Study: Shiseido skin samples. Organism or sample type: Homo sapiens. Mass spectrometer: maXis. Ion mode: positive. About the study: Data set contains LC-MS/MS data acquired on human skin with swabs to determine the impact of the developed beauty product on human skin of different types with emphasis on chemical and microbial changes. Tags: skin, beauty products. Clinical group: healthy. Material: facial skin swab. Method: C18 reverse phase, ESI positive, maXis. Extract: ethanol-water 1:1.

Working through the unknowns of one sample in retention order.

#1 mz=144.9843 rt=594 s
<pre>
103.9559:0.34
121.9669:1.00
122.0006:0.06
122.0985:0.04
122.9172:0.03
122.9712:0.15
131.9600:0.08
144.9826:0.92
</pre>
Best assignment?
Tentative composition C5H2N2NaS+. This scan alone may not settle the call. Much of the strong signal is not assigned to this ion.

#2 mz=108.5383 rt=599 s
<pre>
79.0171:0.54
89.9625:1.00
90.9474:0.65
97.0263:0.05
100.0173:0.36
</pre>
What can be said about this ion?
Likely inorganic or metal-containing ion. This scan alone may not settle the call. Estimated probability 0.74.

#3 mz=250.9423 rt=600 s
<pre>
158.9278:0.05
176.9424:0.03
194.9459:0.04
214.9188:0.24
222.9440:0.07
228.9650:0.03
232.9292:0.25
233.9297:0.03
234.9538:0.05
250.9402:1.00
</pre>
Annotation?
Likely inorganic or metal-containing ion. This scan alone may not settle the call. Estimated probability 0.55.

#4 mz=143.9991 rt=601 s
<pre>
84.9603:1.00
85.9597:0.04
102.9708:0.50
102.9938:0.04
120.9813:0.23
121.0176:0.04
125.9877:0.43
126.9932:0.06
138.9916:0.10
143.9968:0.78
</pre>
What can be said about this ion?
Likely inorganic or metal-containing ion. Estimated probability 0.80.
